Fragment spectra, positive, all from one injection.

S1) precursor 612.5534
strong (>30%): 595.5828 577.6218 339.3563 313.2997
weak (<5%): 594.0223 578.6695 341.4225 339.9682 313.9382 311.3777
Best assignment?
Tentative composition C37H74NO5+. A better scan would help confirm this. Much of the strong signal is not assigned to this ion. Eluted at 1401 s.

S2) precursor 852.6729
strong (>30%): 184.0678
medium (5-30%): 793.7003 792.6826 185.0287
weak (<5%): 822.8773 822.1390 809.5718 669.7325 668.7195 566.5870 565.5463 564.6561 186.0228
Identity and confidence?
Tentative composition C50H93NO7P+. The selected precursor is its M+2 isotope peak. Eluted at 1378 s.

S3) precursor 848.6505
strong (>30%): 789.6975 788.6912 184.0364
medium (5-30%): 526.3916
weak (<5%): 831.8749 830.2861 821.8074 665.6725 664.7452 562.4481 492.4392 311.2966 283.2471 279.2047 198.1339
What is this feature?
Ion formula C50H91NO7P+; adduct and structure open. A better scan would help confirm this. Much of the strong signal is not assigned to this ion. Eluted at 1370 s.

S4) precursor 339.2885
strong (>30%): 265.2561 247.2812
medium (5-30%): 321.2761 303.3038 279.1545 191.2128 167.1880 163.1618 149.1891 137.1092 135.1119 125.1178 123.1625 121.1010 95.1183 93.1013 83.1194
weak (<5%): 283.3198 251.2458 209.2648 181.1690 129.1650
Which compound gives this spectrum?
Tentative composition C21H39O3+. Eluted at 1356 s.

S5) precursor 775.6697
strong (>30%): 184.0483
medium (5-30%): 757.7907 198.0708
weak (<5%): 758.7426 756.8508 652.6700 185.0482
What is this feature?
Tentative composition C44H92N2O6P+. A better scan would help confirm this. Eluted at 1389 s.

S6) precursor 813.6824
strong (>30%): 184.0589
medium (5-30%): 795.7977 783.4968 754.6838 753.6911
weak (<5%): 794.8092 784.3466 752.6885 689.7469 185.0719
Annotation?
Tentative composition C47H94N2O6P+. A better scan would help confirm this. Eluted at 1363 s.

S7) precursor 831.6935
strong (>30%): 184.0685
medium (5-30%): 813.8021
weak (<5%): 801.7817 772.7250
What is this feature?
Tentative composition C47H96N2O7P+. Eluted at 1356 s.

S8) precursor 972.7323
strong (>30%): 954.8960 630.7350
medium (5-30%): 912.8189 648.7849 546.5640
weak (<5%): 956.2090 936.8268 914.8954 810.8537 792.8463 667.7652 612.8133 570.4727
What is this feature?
Tentative composition C54H102NO13+. A better scan would help confirm this. Much of the strong signal is not assigned to this ion. Eluted at 1384 s.

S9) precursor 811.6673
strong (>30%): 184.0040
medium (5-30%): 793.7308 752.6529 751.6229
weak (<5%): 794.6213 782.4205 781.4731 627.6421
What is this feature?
Tentative composition C47H92N2O6P+. A better scan would help confirm this. Eluted at 1359 s.

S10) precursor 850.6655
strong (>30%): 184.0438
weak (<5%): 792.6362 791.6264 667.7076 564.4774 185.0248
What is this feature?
Ion formula C50H93NO7P+; adduct and structure open. A better scan would help confirm this. Eluted at 1375 s.

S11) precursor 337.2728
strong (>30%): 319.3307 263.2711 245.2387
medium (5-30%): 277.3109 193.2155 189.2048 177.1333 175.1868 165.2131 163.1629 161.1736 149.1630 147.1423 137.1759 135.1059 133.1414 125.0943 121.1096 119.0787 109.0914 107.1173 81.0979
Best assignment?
Tentative composition C21H37O3+. A better scan would help confirm this. Eluted at 1354 s.

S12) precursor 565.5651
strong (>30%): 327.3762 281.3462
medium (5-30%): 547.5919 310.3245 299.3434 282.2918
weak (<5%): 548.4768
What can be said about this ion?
Ion formula C36H73N2O2+; adduct and structure open. A better scan would help confirm this. Much of the strong signal is not assigned to this ion. Eluted at 1373 s.

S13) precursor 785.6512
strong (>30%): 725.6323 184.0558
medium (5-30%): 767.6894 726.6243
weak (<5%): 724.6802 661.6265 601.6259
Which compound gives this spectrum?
Tentative composition C45H90N2O6P+. Much of the strong signal is not assigned to this ion. Eluted at 1356 s.

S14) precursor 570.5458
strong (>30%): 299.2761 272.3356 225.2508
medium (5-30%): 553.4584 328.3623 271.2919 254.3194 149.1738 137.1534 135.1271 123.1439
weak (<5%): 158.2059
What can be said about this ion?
Tentative composition C35H72NO4+. A better scan would help confirm this. Eluted at 1364 s.

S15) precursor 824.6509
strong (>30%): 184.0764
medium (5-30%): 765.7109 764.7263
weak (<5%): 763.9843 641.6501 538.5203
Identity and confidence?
Tentative composition C48H91NO7P+. A better scan would help confirm this. Eluted at 1380 s.

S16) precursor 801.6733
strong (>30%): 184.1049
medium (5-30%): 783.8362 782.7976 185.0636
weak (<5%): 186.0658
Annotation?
Tentative composition C46H92N2O6P+. The selected precursor is its M+2 isotope peak. Eluted at 1380 s.

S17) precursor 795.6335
strong (>30%): 736.5613 [C41H80NNaO6P+ (loss of C3H9N)] 612.5683
medium (5-30%): 613.5731 146.9818 [C2H5NaO4P+]
weak (<5%): 795.6345 [C44H89N2NaO6P+ (precursor)] 737.5649 590.5874 572.5759
What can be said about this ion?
C44H89N2NaO6P+; most likely C44H89N2O6P as [M+Na]+. No structure assigned. Eluted at 1365 s.

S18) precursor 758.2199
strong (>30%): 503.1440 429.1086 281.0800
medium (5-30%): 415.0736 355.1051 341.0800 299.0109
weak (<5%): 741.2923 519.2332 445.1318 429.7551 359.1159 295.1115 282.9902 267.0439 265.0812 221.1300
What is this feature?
Likely siloxane background ion. A better scan would help confirm this. Eluted at 1367 s.

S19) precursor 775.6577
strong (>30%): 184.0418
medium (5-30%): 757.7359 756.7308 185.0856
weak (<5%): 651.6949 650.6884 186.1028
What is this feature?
Tentative composition C44H90N2O6P+. The selected precursor is its M+2 isotope peak. Eluted at 1365 s.

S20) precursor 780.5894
strong (>30%): 420.4198 [C28H54NO+]
medium (5-30%): 762.6028 361.3218
weak (<5%): 639.6191 484.2943
Annotation?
Tentative composition C45H83NO7P+. Class: Glycerophospholipids. A better scan would help confirm this. Eluted at 1386 s.

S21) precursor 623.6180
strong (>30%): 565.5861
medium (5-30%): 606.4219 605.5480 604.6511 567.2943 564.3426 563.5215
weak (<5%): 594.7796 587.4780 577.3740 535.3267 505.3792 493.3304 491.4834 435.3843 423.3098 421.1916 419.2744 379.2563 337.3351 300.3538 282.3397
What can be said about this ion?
Likely inorganic or metal-containing ion. A better scan would help confirm this. Eluted at 1376 s.

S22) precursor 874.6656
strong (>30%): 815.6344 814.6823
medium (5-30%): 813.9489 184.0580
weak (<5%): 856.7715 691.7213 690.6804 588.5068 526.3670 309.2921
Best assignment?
C52H93NO7P+; most likely C52H92NO7P as [M+H]+. No structure assigned. A better scan would help confirm this. Eluted at 1381 s.

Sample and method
Mass spectrometer: LTQ Velos ETD
Sample: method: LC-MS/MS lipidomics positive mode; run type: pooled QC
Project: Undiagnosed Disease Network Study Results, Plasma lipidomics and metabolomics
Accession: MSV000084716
